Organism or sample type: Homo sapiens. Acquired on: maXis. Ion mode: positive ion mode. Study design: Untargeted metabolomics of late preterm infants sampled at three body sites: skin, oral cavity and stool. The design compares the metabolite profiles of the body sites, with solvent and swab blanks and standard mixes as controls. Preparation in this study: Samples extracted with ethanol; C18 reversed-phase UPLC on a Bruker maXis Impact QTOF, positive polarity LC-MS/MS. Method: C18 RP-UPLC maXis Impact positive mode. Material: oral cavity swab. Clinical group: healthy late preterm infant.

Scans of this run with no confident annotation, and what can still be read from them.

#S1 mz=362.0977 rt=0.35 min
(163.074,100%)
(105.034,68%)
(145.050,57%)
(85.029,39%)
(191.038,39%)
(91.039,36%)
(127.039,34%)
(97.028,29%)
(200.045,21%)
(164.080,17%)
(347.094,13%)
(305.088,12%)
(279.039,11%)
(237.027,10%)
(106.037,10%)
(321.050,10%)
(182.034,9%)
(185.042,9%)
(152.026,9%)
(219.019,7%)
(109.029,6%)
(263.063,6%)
Precursor loses C6H10O5 to 200.045. Low-mass fragments fit 91.039 C3H7O3+.

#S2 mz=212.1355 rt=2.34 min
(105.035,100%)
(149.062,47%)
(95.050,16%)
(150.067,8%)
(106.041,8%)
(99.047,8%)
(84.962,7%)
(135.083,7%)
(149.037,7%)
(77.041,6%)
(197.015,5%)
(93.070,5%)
Ion formula probably C12H19O3+. What was isolated is the M+1 isotope of that ion.

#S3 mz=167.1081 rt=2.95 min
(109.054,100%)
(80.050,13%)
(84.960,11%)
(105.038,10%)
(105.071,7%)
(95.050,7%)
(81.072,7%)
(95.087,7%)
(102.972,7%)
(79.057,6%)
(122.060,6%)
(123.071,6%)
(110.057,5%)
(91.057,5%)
Low-mass fragments fit 95.087 C7H11+, 81.072 C6H9+.

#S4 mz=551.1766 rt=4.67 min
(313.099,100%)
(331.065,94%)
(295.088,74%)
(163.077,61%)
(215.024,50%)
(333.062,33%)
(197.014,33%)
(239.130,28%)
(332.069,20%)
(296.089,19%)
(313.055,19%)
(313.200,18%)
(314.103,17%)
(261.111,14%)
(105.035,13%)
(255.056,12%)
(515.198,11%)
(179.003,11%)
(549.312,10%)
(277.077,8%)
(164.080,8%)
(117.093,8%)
Formula candidates: C30H31O8S+ (94% of fragment height). Precursor loses HCl to 515.198.

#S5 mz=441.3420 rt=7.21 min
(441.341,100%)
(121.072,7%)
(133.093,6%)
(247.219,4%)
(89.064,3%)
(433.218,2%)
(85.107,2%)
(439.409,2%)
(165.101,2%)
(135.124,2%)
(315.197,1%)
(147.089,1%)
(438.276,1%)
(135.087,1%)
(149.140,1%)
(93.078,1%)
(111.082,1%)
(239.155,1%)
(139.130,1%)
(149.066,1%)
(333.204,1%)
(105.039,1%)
Low-mass fragments fit 149.140 C5H17N4O+.

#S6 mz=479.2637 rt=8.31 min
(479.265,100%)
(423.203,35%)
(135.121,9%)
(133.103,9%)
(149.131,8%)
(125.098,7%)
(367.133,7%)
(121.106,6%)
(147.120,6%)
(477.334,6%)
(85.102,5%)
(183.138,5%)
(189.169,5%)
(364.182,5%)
Precursor loses C4H8 to 423.203. Low-mass fragments fit 85.102 C6H13+.

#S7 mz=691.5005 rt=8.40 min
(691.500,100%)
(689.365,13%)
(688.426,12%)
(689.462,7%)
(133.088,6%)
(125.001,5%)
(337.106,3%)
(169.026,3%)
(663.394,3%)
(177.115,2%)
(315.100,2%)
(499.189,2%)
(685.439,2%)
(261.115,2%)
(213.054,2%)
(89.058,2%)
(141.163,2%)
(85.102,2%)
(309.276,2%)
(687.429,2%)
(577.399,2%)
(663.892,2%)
Low-mass fragments fit 141.163 C10H21+, 85.102 C6H13+.

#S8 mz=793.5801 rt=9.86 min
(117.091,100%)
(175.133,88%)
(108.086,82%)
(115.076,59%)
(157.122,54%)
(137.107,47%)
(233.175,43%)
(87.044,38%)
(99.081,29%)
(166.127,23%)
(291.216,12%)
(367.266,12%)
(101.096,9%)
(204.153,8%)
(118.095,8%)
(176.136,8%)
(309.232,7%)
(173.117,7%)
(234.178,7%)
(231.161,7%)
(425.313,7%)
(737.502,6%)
Ion formula probably C46H82O8P+. Another ion of the same compound would help confirm this.
Assigned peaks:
233.175 C12H25O4+
231.161 C12H23O4+
175.133 C9H19O3+
173.117 C9H17O3+
157.122 C9H17O2+
117.091 C6H13O2+
115.076 C6H11O2+
101.096 C6H13O+
99.081 C6H11O+
87.044 C4H7O2+

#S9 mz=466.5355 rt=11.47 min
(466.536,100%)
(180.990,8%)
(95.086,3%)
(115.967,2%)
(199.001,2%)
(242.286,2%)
Ion formula probably C32H68N+. A better scan would help confirm this.

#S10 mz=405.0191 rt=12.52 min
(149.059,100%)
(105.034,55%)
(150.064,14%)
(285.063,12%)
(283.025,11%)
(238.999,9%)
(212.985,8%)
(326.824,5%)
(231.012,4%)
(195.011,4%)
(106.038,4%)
Formula candidates: C12H13N4O8S2+ (95% of fragment height).
